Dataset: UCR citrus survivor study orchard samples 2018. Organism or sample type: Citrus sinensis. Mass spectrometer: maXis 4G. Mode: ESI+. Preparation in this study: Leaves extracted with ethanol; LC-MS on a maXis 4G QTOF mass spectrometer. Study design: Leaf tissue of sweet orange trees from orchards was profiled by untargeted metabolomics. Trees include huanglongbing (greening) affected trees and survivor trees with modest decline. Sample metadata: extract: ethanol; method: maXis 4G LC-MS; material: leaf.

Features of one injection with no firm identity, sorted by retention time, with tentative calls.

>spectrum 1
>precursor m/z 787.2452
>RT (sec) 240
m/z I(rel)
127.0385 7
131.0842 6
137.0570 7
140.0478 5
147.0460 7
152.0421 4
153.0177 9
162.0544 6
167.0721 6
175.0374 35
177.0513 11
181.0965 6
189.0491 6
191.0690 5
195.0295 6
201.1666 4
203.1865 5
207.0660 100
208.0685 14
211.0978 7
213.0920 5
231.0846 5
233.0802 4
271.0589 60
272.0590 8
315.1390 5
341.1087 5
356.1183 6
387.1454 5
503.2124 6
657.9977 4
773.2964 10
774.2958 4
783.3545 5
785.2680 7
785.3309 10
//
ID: Ion C38H43O18+, likely [M+H]+ of C38H42O18; structure open. This scan alone may not settle the call. (p = 0.87).
Annotated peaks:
- 503.2124 C23H35O12+
- 387.1454 C21H23O7+
- 341.1087 C12H21O11+
- 315.1390 C22H19O2+
- 271.0589 C15H11O5+
- 233.0802 C13H13O4+
- 213.0920 C14H13O2+
- 207.0660 C11H11O4+
- 195.0295 C9H7O5+
- 153.0177 C7H5O4+
- 127.0385 C6H7O3+

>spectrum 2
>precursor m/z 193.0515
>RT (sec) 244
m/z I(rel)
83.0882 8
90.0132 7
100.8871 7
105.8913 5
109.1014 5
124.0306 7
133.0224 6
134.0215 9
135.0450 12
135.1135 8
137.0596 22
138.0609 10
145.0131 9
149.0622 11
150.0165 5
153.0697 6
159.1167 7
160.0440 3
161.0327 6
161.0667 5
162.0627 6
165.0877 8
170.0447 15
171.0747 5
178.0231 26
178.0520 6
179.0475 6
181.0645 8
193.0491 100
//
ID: Neutral losses: CO2 to 149.0622.

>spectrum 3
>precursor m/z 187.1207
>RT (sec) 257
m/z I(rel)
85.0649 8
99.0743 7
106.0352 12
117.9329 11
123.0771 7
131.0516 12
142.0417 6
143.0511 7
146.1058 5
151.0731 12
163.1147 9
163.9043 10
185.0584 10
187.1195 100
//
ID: The ion is C10H16N2Na+. Another ion of the same compound would help confirm this.

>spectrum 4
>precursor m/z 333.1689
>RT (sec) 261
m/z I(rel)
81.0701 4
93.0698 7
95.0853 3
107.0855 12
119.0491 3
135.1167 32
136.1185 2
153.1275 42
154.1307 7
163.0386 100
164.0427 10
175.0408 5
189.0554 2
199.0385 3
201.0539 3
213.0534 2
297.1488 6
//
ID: [M+H]+ of C19H24O5; best candidate, uncertain: Marmin, CC(=CCOc1ccc2ccc(=O)oc2c1)CCC(O)C(C)(C)O. (p = 0.54).
Possible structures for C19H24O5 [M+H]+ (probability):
- Marmin, CC(=CCOc1ccc2ccc(=O)oc2c1)CCC(O)C(C)(C)O, p=54%
- not listed, p=46%
Annotated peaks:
- 297.1488 C19H21O3+
- 163.0386 C9H7O3+
- 153.1275 C10H17O+
- 135.1167 C10H15+
- 107.0855 C8H11+
- 93.0698 C7H9+
- 81.0701 C6H9+

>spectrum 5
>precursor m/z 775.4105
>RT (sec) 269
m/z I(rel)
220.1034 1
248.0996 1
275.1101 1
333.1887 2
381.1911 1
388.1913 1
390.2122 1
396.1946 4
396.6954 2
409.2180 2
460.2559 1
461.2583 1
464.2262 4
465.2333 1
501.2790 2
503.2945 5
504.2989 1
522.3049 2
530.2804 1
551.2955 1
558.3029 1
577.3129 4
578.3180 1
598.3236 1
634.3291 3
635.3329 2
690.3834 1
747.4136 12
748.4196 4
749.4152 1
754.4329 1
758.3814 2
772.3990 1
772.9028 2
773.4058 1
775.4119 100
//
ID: Best ion formula, uncertain: C38H56N8NaO8+. (p = 0.51).
Annotated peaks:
- 758.3814 C38H53N7NaO8+
- 747.4136 C37H56N8NaO7+
- 634.3291 C31H45N7NaO6+
- 220.1034 C6H14N5O4+

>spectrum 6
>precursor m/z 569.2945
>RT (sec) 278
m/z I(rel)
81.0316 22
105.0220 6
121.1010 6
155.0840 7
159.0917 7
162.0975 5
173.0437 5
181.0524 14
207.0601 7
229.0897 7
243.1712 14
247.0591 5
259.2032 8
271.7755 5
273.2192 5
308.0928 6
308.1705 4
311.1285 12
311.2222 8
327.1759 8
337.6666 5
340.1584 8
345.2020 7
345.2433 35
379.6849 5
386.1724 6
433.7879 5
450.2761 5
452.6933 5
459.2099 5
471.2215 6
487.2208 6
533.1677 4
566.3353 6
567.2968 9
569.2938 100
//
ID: Small ions: 159.0917 C10H11N2+, 121.1010 C9H13+. Possible markers: 159.0917 (tryptophan immonium).

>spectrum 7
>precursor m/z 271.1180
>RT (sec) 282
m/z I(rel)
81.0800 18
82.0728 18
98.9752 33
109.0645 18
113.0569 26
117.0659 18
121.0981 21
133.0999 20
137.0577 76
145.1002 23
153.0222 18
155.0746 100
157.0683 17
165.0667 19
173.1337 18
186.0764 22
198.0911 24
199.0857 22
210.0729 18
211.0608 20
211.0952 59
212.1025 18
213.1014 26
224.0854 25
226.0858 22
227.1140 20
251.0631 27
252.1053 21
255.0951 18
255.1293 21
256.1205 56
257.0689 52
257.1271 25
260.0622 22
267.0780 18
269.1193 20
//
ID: The ion is C13H19O6+. This scan alone may not settle the call. Some main peaks are unassigned, so the spectrum may be mixed.

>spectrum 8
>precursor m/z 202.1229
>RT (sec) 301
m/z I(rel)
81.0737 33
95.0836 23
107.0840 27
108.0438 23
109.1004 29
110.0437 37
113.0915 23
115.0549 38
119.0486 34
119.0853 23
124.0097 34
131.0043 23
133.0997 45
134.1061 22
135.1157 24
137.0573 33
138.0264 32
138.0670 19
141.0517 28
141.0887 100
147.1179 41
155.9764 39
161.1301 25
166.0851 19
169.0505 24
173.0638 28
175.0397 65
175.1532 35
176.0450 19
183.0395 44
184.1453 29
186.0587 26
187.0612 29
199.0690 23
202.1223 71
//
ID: Small ions: 119.0853 C9H11+, 115.0549 C9H7+, 109.1004 C8H13+.

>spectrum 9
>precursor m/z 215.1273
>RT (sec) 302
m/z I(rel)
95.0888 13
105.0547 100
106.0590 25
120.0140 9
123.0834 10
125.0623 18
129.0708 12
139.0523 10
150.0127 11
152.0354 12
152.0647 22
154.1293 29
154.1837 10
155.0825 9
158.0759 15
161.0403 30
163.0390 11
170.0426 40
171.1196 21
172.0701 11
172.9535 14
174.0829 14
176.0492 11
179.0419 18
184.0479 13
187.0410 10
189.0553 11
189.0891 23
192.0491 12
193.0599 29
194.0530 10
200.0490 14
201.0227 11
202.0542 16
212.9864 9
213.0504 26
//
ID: Small ions: 105.0547 C4H9O3+.

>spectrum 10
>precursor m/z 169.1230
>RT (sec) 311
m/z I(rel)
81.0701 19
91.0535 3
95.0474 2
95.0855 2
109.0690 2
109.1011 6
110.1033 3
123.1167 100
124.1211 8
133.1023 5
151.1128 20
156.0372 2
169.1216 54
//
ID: Ion C10H17O2+, likely [M+H]+ of C10H16O2; structure open. This scan alone may not settle the call. (p = 0.92).
Possible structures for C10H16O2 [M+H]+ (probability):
- Geranic acid, CC(C)=CCCC(C)=CC(=O)O, p=28%
- Chrysanthemic acid, CC(C)=CC1C(C(=O)O)C1(C)C, p=9%
- CC1COC(=O)C2C(C)CCC12, p=8%
- 1,2,5,6-Tetrahydrocuminic acid, CC(C)C1=CCC(C(=O)O)CC1, p=4%
- not listed, p=51%
Annotated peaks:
- 169.1216 precursor
- 123.1167 C9H15+
- 109.1011 C8H13+
- 81.0701 C6H9+

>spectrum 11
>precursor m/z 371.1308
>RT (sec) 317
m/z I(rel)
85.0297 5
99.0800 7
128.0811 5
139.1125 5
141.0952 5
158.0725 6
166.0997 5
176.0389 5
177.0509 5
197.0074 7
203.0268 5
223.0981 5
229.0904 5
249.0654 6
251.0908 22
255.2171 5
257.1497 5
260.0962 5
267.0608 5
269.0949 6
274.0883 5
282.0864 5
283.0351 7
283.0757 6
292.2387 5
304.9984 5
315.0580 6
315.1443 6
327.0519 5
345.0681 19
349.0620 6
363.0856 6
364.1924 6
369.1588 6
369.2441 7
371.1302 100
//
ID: Small ions: 139.1125 C9H15O+, 128.0811 C5H10N3O+.

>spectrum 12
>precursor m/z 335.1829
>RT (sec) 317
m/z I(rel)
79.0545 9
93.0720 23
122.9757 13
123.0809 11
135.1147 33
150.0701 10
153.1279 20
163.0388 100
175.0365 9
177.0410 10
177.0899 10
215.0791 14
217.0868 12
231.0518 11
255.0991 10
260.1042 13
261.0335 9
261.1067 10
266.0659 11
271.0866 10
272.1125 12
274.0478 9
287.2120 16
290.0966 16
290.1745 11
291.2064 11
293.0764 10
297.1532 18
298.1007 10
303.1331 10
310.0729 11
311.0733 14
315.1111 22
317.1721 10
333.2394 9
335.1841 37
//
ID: Best ion formula, uncertain: C17H28NaO5+.

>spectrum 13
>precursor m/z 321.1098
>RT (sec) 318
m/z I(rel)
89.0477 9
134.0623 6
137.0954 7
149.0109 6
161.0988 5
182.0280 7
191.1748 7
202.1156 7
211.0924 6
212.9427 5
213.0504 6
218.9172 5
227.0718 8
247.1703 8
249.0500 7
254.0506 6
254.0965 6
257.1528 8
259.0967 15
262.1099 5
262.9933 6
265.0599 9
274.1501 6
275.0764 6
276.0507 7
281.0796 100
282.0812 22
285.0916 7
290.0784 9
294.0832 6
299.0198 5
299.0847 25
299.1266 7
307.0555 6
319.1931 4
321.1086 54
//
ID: Best ion formula, uncertain: C18H18NaO4+. This scan alone may not settle the call.

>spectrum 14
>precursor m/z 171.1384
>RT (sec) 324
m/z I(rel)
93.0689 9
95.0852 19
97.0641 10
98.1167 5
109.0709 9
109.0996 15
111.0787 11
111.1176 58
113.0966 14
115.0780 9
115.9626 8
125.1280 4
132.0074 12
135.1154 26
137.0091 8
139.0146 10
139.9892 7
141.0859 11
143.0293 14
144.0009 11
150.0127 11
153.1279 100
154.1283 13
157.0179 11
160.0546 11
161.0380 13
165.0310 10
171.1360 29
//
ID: [M+H]+ of C10H18O2; a weak lead is gamma-Decalactone, CCCCCCC1CCC(=O)O1 or something close to it. (p = 0.56).
Possible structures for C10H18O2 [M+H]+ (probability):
- delta-Decalactone, CCCCCC1CCCC(=O)O1, p=23%
- gamma-Decalactone, CCCCCCC1CCC(=O)O1, p=6%
- 4-heptyloxetan-2-one, CCCCCCCC1CC(=O)O1, p=4%
- not listed, p=67%
Annotated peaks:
- 171.1360 precursor
- 153.1279 C10H17O+
- 113.0966 C7H13O+
- 111.1176 C8H15+
- 97.0641 C6H9O+
- 95.0852 C7H11+
- 93.0689 C7H9+

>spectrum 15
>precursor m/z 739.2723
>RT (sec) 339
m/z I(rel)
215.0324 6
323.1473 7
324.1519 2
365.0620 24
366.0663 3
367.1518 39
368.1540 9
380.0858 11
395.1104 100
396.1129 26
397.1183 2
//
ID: Formula candidates: C40H44NaO12+ (98% of fragment height).

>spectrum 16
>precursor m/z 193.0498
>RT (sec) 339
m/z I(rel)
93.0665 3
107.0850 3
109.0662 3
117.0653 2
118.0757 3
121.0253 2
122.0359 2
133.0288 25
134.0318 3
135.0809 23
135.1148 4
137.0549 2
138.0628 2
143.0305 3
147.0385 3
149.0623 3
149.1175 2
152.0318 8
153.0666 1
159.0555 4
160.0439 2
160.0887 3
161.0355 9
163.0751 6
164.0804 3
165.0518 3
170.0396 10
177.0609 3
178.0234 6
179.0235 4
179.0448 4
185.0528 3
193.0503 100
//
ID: Ion C10H9O4+, likely [M+H]+ of C10H8O4; structure open.
